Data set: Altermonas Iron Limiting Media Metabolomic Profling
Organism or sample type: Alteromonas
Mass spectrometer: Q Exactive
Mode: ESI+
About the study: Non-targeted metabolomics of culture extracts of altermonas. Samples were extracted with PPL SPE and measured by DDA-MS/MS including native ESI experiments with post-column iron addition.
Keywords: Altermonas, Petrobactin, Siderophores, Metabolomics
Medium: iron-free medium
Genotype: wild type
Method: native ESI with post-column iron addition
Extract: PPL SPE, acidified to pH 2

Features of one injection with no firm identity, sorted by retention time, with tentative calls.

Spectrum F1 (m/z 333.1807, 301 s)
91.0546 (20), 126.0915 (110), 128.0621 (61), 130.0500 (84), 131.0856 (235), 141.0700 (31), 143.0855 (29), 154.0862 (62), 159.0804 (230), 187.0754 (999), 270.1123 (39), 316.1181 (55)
C18H25N2O4+; most likely C18H24N2O4 as [M+H]+. No structure assigned.
Peak formulas, by exact mass: 126.0915 C7H12NO+; 130.0500 C5H8NO3+; 131.0856 C10H11+; 154.0862 C8H12NO2+; 159.0804 C11H11O+; 187.0754 C12H11O2+

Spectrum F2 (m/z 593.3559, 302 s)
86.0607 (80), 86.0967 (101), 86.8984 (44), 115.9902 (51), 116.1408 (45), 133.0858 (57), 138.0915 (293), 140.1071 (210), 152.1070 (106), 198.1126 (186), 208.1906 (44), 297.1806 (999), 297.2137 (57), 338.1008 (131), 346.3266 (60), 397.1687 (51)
Possibly a dimer of the ion at 297.1806. Low-mass fragments fit 138.0915 C8H12NO+, 86.0967 C5H12N+, 86.0607 C4H8NO+. No formula scored well. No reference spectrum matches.

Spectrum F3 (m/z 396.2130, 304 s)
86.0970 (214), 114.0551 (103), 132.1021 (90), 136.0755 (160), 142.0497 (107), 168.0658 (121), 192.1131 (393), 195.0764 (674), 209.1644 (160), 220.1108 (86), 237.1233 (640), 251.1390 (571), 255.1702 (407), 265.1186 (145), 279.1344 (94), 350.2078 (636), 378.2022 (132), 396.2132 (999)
C19H30N3O6+; most likely C19H29N3O6 as [M+H]+. No structure assigned. A better scan would help confirm this.
Peak formulas, by exact mass: 86.0970 C5H12N+; 114.0551 C5H8NO2+; 132.1021 C6H14NO2+; 136.0755 C8H10NO+; 142.0497 C6H8NO3+; 168.0658 C8H10NO3+; 192.1131 C10H14N3O+; 195.0764 C9H11N2O3+; 209.1644 C12H21N2O+; 237.1233 C12H17N2O3+; 251.1390 C13H19N2O3+; 255.1702 C13H23N2O3+; 265.1186 C13H17N2O4+; 279.1344 C14H19N2O4+; 350.2078 C18H28N3O4+ (loss of CH2O2); 378.2022 C19H28N3O5+ (loss of H2O); 396.2132 C19H30N3O6+ (precursor)

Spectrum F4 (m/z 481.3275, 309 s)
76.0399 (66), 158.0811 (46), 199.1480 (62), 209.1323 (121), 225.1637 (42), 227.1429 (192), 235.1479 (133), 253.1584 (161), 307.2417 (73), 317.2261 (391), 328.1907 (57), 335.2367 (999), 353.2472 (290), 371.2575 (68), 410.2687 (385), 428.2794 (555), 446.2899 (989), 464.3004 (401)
Tentatively 7-oxo-glycodeoxycholate, CC(CCC(=O)NCC(=O)O)C1CCC2C3C(=O)CC4CC(O)CCC4(C)C3CC(O)C12C (C26H41NO6, [M+NH4]+).
Peak formulas, by exact mass: 76.0399 C2H6NO2+; 158.0811 C7H12NO3+; 199.1480 C15H19+; 209.1323 C16H17+; 225.1637 C17H21+; 227.1429 C16H19O+; 235.1479 C18H19+; 253.1584 C18H21O+; 307.2417 C23H31+; 317.2261 C24H29+; 335.2367 C24H31O+; 353.2472 C24H33O2+; 371.2575 C24H35O3+; 410.2687 C26H36NO3+ (loss of H9NO3); 428.2794 C26H38NO4+ (loss of 2 H2O + NH3); 446.2899 C26H40NO5+ (loss of H2O + NH3); 464.3004 C26H42NO6+ (loss of NH3)
Ranked candidates for C26H41NO6 [M+NH4]+: 7-oxo-glycodeoxycholate, CC(CCC(=O)NCC(=O)O)C1CCC2C3C(=O)CC4CC(O)CCC4(C)C3CC(O)C12C: 61%; other: 39%

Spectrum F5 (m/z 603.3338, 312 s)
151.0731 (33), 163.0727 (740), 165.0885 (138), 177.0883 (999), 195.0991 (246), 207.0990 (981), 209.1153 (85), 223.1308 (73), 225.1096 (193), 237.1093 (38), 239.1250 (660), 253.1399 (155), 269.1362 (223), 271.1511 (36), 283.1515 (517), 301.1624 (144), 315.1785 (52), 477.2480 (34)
Ranked ion formulas (unconfirmed): C28H52NaO12+ 0.15. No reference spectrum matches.

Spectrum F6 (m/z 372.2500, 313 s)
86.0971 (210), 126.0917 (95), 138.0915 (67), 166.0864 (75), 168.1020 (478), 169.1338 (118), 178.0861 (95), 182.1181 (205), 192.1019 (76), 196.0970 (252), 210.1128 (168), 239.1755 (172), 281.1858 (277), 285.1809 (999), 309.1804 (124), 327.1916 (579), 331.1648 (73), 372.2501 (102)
Ion formula probably C18H34N3O5+.
Peak formulas, by exact mass: 86.0971 C5H12N+; 126.0917 C7H12NO+; 138.0915 C8H12NO+; 166.0864 C9H12NO2+; 168.1020 C9H14NO2+; 169.1338 C9H17N2O+; 178.0861 C10H12NO2+; 182.1181 C10H16NO2+; 192.1019 C11H14NO2+; 196.0970 C10H14NO3+; 210.1128 C11H16NO3+; 239.1755 C13H23N2O2+; 281.1858 C15H25N2O3+ (loss of C3H9NO2); 285.1809 C14H25N2O4+ (loss of C4H9NO); 309.1804 C16H25N2O4+ (loss of C2H9NO); 327.1916 C16H27N2O5+ (loss of C2H7N); 372.2501 C18H34N3O5+ (precursor)

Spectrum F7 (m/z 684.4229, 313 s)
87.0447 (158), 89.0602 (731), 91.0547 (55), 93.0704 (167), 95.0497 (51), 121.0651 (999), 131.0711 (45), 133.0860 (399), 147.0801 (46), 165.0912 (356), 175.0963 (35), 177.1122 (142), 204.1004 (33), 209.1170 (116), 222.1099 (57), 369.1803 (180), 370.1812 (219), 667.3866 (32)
Low-mass fragments fit 121.0651 C8H9O+, 95.0497 C6H7O+, 93.0704 C7H9+, 91.0547 C7H7+, 89.0602 C4H9O2+, 87.0447 C4H7O2+. Ranked ion formulas (unconfirmed): C36H63NO9P+ 0.34. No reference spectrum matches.

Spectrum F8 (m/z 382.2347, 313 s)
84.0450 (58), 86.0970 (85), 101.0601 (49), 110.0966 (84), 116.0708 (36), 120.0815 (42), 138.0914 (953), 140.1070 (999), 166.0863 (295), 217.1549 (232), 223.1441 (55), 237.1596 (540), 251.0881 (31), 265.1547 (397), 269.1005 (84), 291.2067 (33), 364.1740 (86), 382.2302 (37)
Ion formula probably C19H32N3O5+. Another ion of the same compound would help confirm this.
Peak formulas, by exact mass: 84.0450 C4H6NO+; 86.0970 C5H12N+; 101.0601 C5H9O2+; 110.0966 C7H12N+; 120.0815 C8H10N+; 138.0914 C8H12NO+; 140.1070 C8H14NO+; 166.0863 C9H12NO2+; 217.1549 C10H21N2O3+; 223.1441 C12H19N2O2+; 237.1596 C13H21N2O2+; 265.1547 C14H21N2O3+; 382.2302 C19H32N3O5+ (precursor)

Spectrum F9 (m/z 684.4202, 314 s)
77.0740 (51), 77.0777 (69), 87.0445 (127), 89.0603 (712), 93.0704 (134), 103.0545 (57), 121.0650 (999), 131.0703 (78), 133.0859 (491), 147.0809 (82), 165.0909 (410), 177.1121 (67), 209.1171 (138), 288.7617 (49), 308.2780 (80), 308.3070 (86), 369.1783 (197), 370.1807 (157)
Tentatively OCCOCCOCCOCCOCCOCCOCCOCCOCCOCCOCCOCCOCCOc1ccccc1 (C32H58O14, [M+NH4]+). Likely class: Phenol ethers.
Peak formulas, by exact mass: 87.0445 C4H7O2+; 89.0603 C4H9O2+; 93.0704 C7H9+; 103.0545 C8H7+; 121.0650 C8H9O+; 131.0703 C6H11O3+; 133.0859 C6H13O3+; 147.0809 C10H11O+; 165.0909 C10H13O2+; 177.1121 C8H17O4+; 209.1171 C12H17O3+; 369.1783 C18H27NO7+•; 370.1807 C25H24NO2+
Ranked candidates for C32H58O14 [M+NH4]+: OCCOCCOCCOCCOCCOCCOCCOCCOCCOCCOCCOCCOCCOc1ccccc1: 58%; other: 42%

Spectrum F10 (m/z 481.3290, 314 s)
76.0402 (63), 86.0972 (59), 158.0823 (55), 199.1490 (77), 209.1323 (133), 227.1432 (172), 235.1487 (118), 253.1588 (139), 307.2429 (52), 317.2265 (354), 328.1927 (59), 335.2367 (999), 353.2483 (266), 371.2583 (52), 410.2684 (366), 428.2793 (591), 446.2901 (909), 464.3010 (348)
Tentatively 7-oxo-glycodeoxycholate, CC(CCC(=O)NCC(=O)O)C1CCC2C3C(=O)CC4CC(O)CCC4(C)C3CC(O)C12C (C26H41NO6, [M+NH4]+).
Peak formulas, by exact mass: 76.0402 C2H6NO2+; 86.0972 C5H12N+; 199.1490 C15H19+; 209.1323 C16H17+; 227.1432 C16H19O+; 235.1487 C18H19+; 253.1588 C18H21O+; 307.2429 C23H31+; 317.2265 C24H29+; 335.2367 C24H31O+; 353.2483 C24H33O2+; 371.2583 C24H35O3+; 410.2684 C26H36NO3+ (loss of H9NO3); 428.2793 C26H38NO4+ (loss of 2 H2O + NH3); 446.2901 C26H40NO5+ (loss of H2O + NH3); 464.3010 C26H42NO6+ (loss of NH3)
Ranked candidates for C26H41NO6 [M+NH4]+: 7-oxo-glycodeoxycholate, CC(CCC(=O)NCC(=O)O)C1CCC2C3C(=O)CC4CC(O)CCC4(C)C3CC(O)C12C: 61%; other: 39%

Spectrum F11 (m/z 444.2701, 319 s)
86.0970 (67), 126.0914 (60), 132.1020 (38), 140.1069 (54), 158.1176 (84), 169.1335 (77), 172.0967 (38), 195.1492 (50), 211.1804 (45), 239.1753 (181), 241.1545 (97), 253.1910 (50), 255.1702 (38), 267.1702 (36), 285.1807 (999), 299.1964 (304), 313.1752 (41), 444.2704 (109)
C21H38N3O7+; most likely C21H37N3O7 as [M+H]+. No structure assigned. Likely class: Carboxylic acids and derivatives.
Peak formulas, by exact mass: 86.0970 C5H12N+; 126.0914 C7H12NO+; 140.1069 C8H14NO+; 158.1176 C8H16NO2+; 169.1335 C9H17N2O+; 195.1492 C11H19N2O+; 211.1804 C12H23N2O+; 239.1753 C13H23N2O2+; 241.1545 C12H21N2O3+; 253.1910 C14H25N2O2+; 285.1807 C14H25N2O4+; 299.1964 C15H27N2O4+; 313.1752 C15H25N2O5+; 444.2704 C21H38N3O7+ (precursor)

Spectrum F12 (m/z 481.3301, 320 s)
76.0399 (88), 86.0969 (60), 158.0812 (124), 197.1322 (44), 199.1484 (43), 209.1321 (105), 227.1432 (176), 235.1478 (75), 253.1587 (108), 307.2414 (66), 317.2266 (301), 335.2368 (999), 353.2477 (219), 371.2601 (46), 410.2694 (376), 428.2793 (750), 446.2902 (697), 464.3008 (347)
Tentatively 7-oxo-glycodeoxycholate, CC(CCC(=O)NCC(=O)O)C1CCC2C3C(=O)CC4CC(O)CCC4(C)C3CC(O)C12C (C26H41NO6, [M+NH4]+). Likely class: Steroids and steroid derivatives.
Peak formulas, by exact mass: 76.0399 C2H6NO2+; 86.0969 C5H12N+; 158.0812 C7H12NO3+; 197.1322 C15H17+; 199.1484 C15H19+; 209.1321 C16H17+; 227.1432 C16H19O+; 235.1478 C18H19+; 253.1587 C18H21O+; 307.2414 C23H31+; 317.2266 C24H29+; 335.2368 C24H31O+; 353.2477 C24H33O2+; 371.2601 C24H35O3+; 410.2694 C26H36NO3+ (loss of H9NO3); 428.2793 C26H38NO4+ (loss of 2 H2O + NH3); 446.2902 C26H40NO5+ (loss of H2O + NH3); 464.3008 C26H42NO6+ (loss of NH3)
Ranked candidates for C26H41NO6 [M+NH4]+: 7-oxo-glycodeoxycholate, CC(CCC(=O)NCC(=O)O)C1CCC2C3C(=O)CC4CC(O)CCC4(C)C3CC(O)C12C: 60%; other: 40%

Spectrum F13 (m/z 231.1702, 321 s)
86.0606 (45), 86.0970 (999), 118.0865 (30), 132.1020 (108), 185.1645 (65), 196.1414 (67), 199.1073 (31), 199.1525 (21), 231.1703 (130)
Tentatively H-Ile-Val-OH, CCC(C)C(N)C(=O)NC(C(=O)O)C(C)C or a related isomer (C11H22N2O3, [M+H]+).
Peak formulas, by exact mass: 86.0606 C4H8NO+; 86.0970 C5H12N+; 132.1020 C6H14NO2+ (loss of C5H9NO); 185.1645 C10H21N2O+ (loss of CH2O2); 231.1703 C11H23N2O3+ (precursor)
Ranked candidates for C11H22N2O3 [M+H]+: H-Ile-Val-OH, CCC(C)C(N)C(=O)NC(C(=O)O)C(C)C: 25%; Leucylvaline, CC(C)CC(N)C(=O)NC(C(=O)O)C(C)C: 6%; other: 69%

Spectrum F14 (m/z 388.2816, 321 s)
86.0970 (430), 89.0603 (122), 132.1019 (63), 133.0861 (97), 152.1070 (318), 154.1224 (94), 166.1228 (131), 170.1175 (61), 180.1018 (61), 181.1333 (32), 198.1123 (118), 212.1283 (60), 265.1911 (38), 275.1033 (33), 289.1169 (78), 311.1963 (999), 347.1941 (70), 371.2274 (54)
Low-mass fragments fit 133.0861 C6H13O3+, 89.0603 C4H9O2+, 86.0970 C5H12N+. Ranked ion formulas (unconfirmed): C19H38N3O5+ 0.08. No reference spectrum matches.

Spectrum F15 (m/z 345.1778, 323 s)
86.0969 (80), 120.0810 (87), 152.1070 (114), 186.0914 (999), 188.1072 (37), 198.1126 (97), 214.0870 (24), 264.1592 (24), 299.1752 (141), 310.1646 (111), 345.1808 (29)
Ion formula probably C17H26N2NaO4+. Another ion of the same compound would help confirm this.
Peak formulas, by exact mass: 86.0969 C5H12N+; 120.0810 C8H10N+; 152.1070 C9H14NO+; 186.0914 C12H12NO+; 198.1126 C10H16NO3+; 345.1808 C17H26N2NaO4+ (precursor)

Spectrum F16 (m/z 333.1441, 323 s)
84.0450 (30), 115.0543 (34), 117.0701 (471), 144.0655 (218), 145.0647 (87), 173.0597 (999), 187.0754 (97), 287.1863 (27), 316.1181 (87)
Ion formula probably C17H21N2O5+. This spectrum alone may not be enough to confirm it.
Peak formulas, by exact mass: 117.0701 C9H9+; 144.0655 C6H10NO3+; 145.0647 C10H9O+; 173.0597 C11H9O2+; 187.0754 C12H11O2+; 316.1181 C17H18NO5+ (loss of NH3)

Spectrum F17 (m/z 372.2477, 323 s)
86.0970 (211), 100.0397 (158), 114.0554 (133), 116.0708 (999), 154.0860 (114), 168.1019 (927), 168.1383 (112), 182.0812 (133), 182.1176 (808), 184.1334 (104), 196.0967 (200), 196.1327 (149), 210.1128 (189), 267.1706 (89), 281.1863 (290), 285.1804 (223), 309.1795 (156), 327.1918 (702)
Ion formula probably C18H34N3O5+.
Peak formulas, by exact mass: 86.0970 C5H12N+; 100.0397 C4H6NO2+; 114.0554 C5H8NO2+; 116.0708 C5H10NO2+; 154.0860 C8H12NO2+; 168.1019 C9H14NO2+; 168.1383 C10H18NO+; 182.0812 C9H12NO3+; 182.1176 C10H16NO2+; 184.1334 C10H18NO2+; 196.0967 C10H14NO3+; 196.1327 C11H18NO2+; 210.1128 C11H16NO3+; 267.1706 C14H23N2O3+; 281.1863 C15H25N2O3+ (loss of C3H9NO2); 285.1804 C14H25N2O4+ (loss of C4H9NO); 309.1795 C16H25N2O4+ (loss of C2H9NO); 327.1918 C16H27N2O5+ (loss of C2H7N)

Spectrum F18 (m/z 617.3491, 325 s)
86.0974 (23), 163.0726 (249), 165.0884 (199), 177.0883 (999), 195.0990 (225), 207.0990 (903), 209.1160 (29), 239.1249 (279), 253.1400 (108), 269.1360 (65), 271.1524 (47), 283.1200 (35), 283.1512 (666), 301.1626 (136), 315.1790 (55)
Ion formula probably C23H45N12O8+.
Peak formulas, by exact mass: 163.0726 C6H7N6+; 165.0884 C6H9N6+; 177.0883 C7H9N6+; 195.0990 C7H11N6O+; 207.0990 C8H11N6O+; 271.1524 C10H19N6O3+
Ranked candidates for C23H44N12O8 [M+H]+: COCN(COC)c1nc(NCNc2nc(N(COC)COC)nc(N(COC)COC)n2)nc(N(COC)COC)n1: 21%; other: 79%

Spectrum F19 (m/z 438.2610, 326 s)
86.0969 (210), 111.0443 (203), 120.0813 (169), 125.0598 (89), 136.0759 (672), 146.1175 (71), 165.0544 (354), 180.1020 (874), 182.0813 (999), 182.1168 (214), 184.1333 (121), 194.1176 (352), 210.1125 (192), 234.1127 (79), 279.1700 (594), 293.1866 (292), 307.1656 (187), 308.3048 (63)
Ion formula probably C22H36N3O6+. A better scan would help confirm this.
Peak formulas, by exact mass: 86.0969 C5H12N+; 111.0443 C6H7O2+; 120.0813 C8H10N+; 125.0598 C7H9O2+; 136.0759 C8H10NO+; 146.1175 C7H16NO2+; 165.0544 C9H9O3+; 180.1020 C10H14NO2+; 182.0813 C9H12NO3+; 182.1168 C10H16NO2+; 184.1333 C10H18NO2+; 194.1176 C11H16NO2+; 210.1125 C11H16NO3+; 234.1127 C13H16NO3+; 279.1700 C15H23N2O3+; 293.1866 C16H25N2O3+; 307.1656 C16H23N2O4+

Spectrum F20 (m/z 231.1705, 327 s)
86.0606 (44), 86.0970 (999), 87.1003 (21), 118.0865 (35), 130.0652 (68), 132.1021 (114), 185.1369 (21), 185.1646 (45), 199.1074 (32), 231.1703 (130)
Tentatively H-Ile-Val-OH, CCC(C)C(N)C(=O)NC(C(=O)O)C(C)C or a related isomer (C11H22N2O3, [M+H]+). Likely class: Carboxylic acids and derivatives.
Peak formulas, by exact mass: 86.0606 C4H8NO+; 86.0970 C5H12N+; 132.1021 C6H14NO2+ (loss of C5H9NO); 185.1646 C10H21N2O+ (loss of CH2O2); 231.1703 C11H23N2O3+ (precursor)
Ranked candidates for C11H22N2O3 [M+H]+: H-Ile-Val-OH, CCC(C)C(N)C(=O)NC(C(=O)O)C(C)C: 25%; Leucylvaline, CC(C)CC(N)C(=O)NC(C(=O)O)C(C)C: 6%; other: 69%

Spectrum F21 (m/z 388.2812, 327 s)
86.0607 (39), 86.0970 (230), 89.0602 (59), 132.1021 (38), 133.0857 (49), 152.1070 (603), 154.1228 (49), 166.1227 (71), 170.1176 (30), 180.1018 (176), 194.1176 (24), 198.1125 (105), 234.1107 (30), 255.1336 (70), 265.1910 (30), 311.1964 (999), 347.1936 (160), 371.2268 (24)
Low-mass fragments fit 89.0602 C4H9O2+, 86.0970 C5H12N+. Ranked ion formulas (unconfirmed): C19H38N3O5+ 0.25. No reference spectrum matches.

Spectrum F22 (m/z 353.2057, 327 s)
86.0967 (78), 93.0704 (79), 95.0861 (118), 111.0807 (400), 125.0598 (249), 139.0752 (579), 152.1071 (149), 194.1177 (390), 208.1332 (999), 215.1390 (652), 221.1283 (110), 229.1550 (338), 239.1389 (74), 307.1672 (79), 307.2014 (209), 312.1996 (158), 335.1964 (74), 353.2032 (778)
Precursor loses CH2O2 to 307.2014. Ranked ion formulas (unconfirmed): C18H29N2O5+ 0.82. Top candidate: [M+H]+ of C18H28N2O5. Under C18H29N2O5+: assigned ions: 335.1964 C18H27N2O4+, 307.2014 C17H27N2O3+, 239.1389 C12H19N2O3+, 229.1550 C11H21N2O3+, 221.1283 C12H17N2O2+, 215.1390 C10H19N2O3+, 208.1332 C12H18NO2+, 194.1177 C11H16NO2+, 152.1071 C9H14NO+, 139.0752 C8H11O2+, 125.0598 C7H9O2+, 111.0807 C7H11O+, 95.0861 C7H11+, 93.0704 C7H9+, 86.0967 C5H12N+. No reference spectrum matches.

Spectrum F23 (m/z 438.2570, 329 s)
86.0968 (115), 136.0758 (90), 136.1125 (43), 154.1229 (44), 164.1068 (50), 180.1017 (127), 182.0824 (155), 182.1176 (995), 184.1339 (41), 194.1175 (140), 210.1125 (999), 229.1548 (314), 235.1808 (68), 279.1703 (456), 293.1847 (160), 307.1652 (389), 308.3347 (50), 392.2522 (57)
Ion formula probably C22H36N3O6+. A better scan would help confirm this.
Peak formulas, by exact mass: 86.0968 C5H12N+; 136.0758 C8H10NO+; 136.1125 C9H14N+; 154.1229 C9H16NO+; 164.1068 C10H14NO+; 180.1017 C10H14NO2+; 182.1176 C10H16NO2+; 184.1339 C10H18NO2+; 194.1175 C11H16NO2+; 210.1125 C11H16NO3+; 229.1548 C11H21N2O3+; 235.1808 C14H23N2O+; 279.1703 C15H23N2O3+; 293.1847 C16H25N2O3+; 307.1652 C16H23N2O4+

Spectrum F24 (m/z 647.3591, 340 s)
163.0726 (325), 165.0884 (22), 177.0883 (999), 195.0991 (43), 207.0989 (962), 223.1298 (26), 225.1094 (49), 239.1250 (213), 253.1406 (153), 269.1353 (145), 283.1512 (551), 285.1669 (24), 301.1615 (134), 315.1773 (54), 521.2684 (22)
Ion formula probably C24H47N12O9+.
Peak formulas, by exact mass: 163.0726 C6H7N6+; 177.0883 C7H9N6+; 195.0991 C7H11N6O+; 207.0989 C8H11N6O+
Ranked candidates for C24H46N12O9 [M+H]+: COCN(COC)c1nc(NCOCNc2nc(N(COC)COC)nc(N(COC)COC)n2)nc(N(COC)COC)n1: 33%; other: 67%

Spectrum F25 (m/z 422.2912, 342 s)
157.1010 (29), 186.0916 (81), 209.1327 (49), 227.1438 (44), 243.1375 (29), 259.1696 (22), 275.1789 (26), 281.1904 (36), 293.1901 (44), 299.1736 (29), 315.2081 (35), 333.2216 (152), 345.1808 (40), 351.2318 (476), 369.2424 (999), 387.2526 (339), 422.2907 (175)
Tentatively 3a-7,12-diketo-cholanic-acid, CC(CCC(=O)O)C1CCC2C3C(=O)CC4CC(O)CCC4(C)C3CC(=O)C12C or a related isomer (C24H36O5, [M+NH4]+). Likely class: Steroids and steroid derivatives.
Peak formulas, by exact mass: 186.0916 C12H12NO+; 209.1327 C16H17+; 227.1438 C16H19O+; 293.1901 C21H25O+; 333.2216 C24H29O+ (loss of H11NO4); 351.2318 C24H31O2+ (loss of H9NO3); 369.2424 C24H33O3+ (loss of 2 H2O + NH3); 387.2526 C24H35O4+ (loss of H2O + NH3); 422.2907 C24H40NO5+ (precursor)
Ranked candidates for C24H36O5 [M+NH4]+: 3a-7,12-diketo-cholanic-acid, CC(CCC(=O)O)C1CCC2C3C(=O)CC4CC(O)CCC4(C)C3CC(=O)C12C: 45%; other: 55%
